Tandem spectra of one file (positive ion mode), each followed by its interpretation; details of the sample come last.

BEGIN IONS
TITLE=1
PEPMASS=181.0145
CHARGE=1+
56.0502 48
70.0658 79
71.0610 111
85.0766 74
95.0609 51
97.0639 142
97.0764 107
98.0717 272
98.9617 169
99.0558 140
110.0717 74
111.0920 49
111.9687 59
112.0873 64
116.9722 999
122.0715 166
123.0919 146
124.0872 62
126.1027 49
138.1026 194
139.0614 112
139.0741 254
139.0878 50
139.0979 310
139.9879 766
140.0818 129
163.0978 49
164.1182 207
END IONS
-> Reads as inorganic or metal-containing ion. A better scan would help confirm this. (p = 0.78). RT 20.0 min.

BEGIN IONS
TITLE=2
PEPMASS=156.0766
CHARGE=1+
56.0502 31
58.0658 18
59.0611 17
60.0451 16
68.0502 27
69.0454 410 C3H5N2+ (loss of C3H5NO2)
70.0657 19
71.0611 26
72.0814 16
83.0609 16
84.0562 237 C3H6N3+ (loss of C3H4O2)
85.0402 59 C3H5N2O+ (loss of C3H5NO)
85.0767 39
97.0765 52 C5H9N2+ (loss of CHNO2)
98.0969 50
110.0717 999 C5H8N3+ (loss of CH2O2)
111.0921 16
112.0873 34
113.0714 33
113.1076 23
114.0664 46 C4H8N3O+ (loss of C2H2O)
114.1028 15
115.0506 27
115.1062 18
126.1028 32
138.1026 17
139.1231 26
156.0768 30 precursor
END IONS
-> C6H10N3O2+; most likely C6H9N3O2 as [M+H]+. No structure assigned. (p = 0.88). RT 20.0 min.
Ranked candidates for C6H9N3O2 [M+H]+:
  histidine, NC(Cc1c[nH]cn1)C(=O)O 0.14
  3-(1-Pyrazolyl)-alanine, NC(Cn1cccn1)C(=O)O 0.07
  2-(pyrazol-1-ylamino)propanoic acid, CC(Nn1cccn1)C(=O)O 0.07
  not listed 0.72

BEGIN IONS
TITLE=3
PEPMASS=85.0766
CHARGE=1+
58.0659 142 C3H8N+ (loss of HCN)
60.0138 18
68.0502 166 C4H6N+ (loss of NH3)
85.0766 999 precursor
END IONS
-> C4H9N2+; most likely C4H8N2 as [M+H]+. No structure assigned. (p = 0.80). RT 20.0 min.

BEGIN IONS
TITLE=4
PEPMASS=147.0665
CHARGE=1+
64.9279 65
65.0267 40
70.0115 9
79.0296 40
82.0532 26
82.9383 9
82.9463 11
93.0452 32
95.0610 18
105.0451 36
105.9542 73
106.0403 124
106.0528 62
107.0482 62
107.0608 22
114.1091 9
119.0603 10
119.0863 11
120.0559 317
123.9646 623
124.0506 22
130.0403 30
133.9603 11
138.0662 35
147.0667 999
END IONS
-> Ion formula C7H7N4+; adduct and structure open. Possibly formed in the source. RT 20.0 min.

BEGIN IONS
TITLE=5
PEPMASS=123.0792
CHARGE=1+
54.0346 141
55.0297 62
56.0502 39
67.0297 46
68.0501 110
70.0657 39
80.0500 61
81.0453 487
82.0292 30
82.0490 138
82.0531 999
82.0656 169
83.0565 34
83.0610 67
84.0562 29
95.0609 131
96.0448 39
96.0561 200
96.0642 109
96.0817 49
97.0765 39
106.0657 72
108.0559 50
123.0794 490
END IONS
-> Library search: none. No confident formula. Low-mass fragments fit 96.0561 C4H6N3+, 95.0609 C5H7N2+, 83.0610 C4H7N2+, 82.0656 C5H8N+, 81.0453 C4H5N2+, 80.0500 C5H6N+, 68.0501 C4H6N+, 55.0297 C2H3N2+, 54.0346 C3H4N+. RT 20.0 min.

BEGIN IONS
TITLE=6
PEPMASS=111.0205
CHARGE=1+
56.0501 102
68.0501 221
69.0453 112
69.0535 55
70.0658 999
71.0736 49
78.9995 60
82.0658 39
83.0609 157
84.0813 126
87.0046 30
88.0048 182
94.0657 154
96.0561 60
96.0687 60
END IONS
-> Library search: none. No confident formula. RT 20.0 min.

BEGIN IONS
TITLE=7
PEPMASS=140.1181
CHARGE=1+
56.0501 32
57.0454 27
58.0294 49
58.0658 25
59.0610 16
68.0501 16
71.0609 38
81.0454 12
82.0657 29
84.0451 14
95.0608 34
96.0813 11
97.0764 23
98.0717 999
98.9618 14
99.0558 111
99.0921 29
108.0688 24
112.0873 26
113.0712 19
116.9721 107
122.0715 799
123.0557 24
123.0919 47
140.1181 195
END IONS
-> Ion formula C7H14N3+; adduct and structure open. RT 20.1 min.

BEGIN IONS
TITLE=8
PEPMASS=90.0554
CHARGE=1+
55.0550 9
56.0138 21 C2H2NO+ (loss of CH6O)
58.0295 410 C2H4NO+ (loss of CH4O)
59.0373 122
59.0498 17
60.0451 23 C2H6NO+ (loss of CH2O)
61.0292 41 C2H5O2+ (loss of CH3N)
71.9740 8
72.0451 417 C3H6NO+ (loss of H2O)
72.0815 21
73.0529 42
90.0555 999 precursor
END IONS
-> C3H8NO2+; most likely C3H7NO2 as [M+H]+. No structure assigned. (p = 0.88). RT 20.1 min.
Ranked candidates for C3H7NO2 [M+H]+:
  Alanine, CC(N)C(=O)O 0.22
  methoxyacetamide, COCC(N)=O 0.03
  2-aminocyclopropane-1,1-diol, NC1CC1(O)O 0.03
  not listed 0.72

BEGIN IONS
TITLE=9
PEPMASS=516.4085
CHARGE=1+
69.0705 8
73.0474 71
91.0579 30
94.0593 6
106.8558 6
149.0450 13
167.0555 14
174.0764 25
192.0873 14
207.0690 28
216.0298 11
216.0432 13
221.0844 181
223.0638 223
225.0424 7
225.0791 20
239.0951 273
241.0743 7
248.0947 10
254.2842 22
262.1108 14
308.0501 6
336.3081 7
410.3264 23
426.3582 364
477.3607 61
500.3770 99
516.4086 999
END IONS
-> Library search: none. Candidate ion formulas, none certain: C29H58NO4S+, score 0.31. RT 20.1 min.

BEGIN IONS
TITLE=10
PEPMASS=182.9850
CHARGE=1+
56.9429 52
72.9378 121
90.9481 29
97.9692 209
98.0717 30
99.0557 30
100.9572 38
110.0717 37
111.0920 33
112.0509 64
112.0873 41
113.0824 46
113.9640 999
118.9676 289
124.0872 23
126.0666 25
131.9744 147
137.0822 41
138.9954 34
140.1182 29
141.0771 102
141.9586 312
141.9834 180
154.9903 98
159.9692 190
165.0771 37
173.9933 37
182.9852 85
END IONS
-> Probably not a sample metabolite as such: iron adduct ion, FeC5H7N2O2+. (p = 0.93). RT 20.1 min.

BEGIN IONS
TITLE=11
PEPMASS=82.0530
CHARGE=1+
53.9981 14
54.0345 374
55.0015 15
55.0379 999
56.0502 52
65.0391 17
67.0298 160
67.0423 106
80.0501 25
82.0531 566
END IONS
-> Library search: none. No confident formula. Low-mass fragments fit 67.0298 C3H3N2+, 54.0345 C3H4N+. RT 20.1 min.

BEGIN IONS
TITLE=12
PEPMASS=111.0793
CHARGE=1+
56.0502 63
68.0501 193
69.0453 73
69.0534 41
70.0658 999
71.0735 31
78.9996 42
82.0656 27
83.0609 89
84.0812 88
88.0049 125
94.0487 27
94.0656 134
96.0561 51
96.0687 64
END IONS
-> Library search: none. No confident formula. Low-mass fragments fit 96.0561 C4H6N3+, 83.0609 C4H7N2+, 70.0658 C4H8N+, 69.0453 C3H5N2+, 68.0501 C4H6N+, 56.0502 C3H6N+. Often a marker: 70.0658 (proline immonium); isomers are possible. RT 20.1 min.

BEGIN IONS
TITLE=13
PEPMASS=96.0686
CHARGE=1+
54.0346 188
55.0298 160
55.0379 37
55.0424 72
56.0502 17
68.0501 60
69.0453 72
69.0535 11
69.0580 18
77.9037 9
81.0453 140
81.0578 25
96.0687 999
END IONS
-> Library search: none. No confident formula. Low-mass fragments fit 81.0453 C4H5N2+, 69.0453 C3H5N2+, 68.0501 C4H6N+, 56.0502 C3H6N+, 55.0298 C2H3N2+, 54.0346 C3H4N+. RT 20.1 min.

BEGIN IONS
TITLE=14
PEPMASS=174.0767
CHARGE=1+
65.0267 33
68.0376 46
83.0008 37
87.0558 32
92.0374 186 C5H4N2+•
93.0452 23
105.0450 23
106.0405 35
106.0529 54
108.0561 40
111.0557 220
120.0559 56 C6H6N3+ (loss of C2H2N2)
121.0639 39
122.0715 24
132.0558 115 C7H6N3+ (loss of CH2N2)
133.0512 345 C6H5N4+ (loss of C2H3N)
133.0636 999 C7H7N3+•
134.0715 151 C7H8N3+ (loss of CN2)
136.0506 24
147.0667 192 C7H7N4+ (loss of HCN)
147.0800 38
149.0450 151
150.0663 31
151.0242 48
159.0668 68
167.0555 254
169.0345 90
174.0776 541 precursor
END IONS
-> Best ion formula, uncertain: C8H8N5+. This spectrum alone may not be enough to confirm it. (p = 0.54). RT 20.1 min.

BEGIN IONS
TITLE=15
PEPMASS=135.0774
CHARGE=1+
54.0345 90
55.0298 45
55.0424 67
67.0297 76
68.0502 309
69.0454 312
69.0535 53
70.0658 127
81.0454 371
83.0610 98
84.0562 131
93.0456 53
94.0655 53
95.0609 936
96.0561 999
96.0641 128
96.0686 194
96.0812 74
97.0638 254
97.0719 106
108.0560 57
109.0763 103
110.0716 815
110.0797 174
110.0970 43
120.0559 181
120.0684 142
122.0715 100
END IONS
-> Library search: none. No confident formula. Precursor loses 3 H2O to 81.0454. Low-mass fragments fit 122.0715 C6H8N3+, 120.0559 C6H6N3+, 84.0562 C3H6N3+, 83.0610 C4H7N2+, 70.0658 C4H8N+, 69.0454 C3H5N2+, 68.0502 C4H6N+. RT 20.1 min.

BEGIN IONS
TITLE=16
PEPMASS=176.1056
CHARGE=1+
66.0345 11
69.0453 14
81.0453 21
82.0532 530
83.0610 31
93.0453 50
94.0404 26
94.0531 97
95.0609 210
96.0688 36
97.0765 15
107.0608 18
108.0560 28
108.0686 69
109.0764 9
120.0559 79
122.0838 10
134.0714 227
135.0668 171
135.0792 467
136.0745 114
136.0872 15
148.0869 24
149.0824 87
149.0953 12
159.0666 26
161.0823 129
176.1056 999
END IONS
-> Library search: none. No confident formula. Low-mass fragments fit 149.0824 C7H9N4+, 135.0668 C6H7N4+, 134.0714 C7H8N3+, 120.0559 C6H6N3+, 108.0560 C5H6N3+, 83.0610 C4H7N2+. RT 20.1 min.

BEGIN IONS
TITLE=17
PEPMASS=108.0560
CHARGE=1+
54.0345 25
56.0501 18
66.0344 50 C4H4N+ (loss of CH2N2)
67.0423 685
68.0501 211 C4H6N+ (loss of CN2)
80.0501 308
81.0454 77 C4H5N2+ (loss of HCN)
81.0579 435
82.0531 33
82.0657 16
93.0453 213
108.0561 999 precursor
END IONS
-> C5H6N3+; most likely C5H5N3 as [M+H]+. No structure assigned. (p = 0.78). RT 20.1 min.

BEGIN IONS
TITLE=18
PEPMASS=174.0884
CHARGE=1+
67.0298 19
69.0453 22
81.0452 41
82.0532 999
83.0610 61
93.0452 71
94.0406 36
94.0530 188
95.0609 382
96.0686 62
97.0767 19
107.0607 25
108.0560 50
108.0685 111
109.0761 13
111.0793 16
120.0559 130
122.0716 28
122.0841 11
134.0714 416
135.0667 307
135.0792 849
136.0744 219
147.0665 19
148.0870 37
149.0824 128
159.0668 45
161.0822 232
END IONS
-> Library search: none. No confident formula. Low-mass fragments fit 135.0667 C6H7N4+, 134.0714 C7H8N3+, 120.0559 C6H6N3+, 108.0560 C5H6N3+, 95.0609 C5H7N2+, 83.0610 C4H7N2+. RT 20.1 min.

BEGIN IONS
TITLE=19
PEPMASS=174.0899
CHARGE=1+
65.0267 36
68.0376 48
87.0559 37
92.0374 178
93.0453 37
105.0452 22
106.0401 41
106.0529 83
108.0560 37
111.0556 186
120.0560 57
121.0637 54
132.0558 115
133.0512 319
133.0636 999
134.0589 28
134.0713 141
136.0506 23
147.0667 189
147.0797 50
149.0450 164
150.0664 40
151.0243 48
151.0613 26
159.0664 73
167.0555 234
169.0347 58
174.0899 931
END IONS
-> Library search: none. No confident formula. Low-mass fragments fit 134.0713 C7H8N3+, 133.0512 C6H5N4+, 132.0558 C7H6N3+, 120.0560 C6H6N3+. RT 20.1 min.

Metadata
Acquired on: Q Exactive
Method: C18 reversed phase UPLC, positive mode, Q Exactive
Run type: blank
Dataset: Massive Cotton pos gutcontent faeces
MassIVE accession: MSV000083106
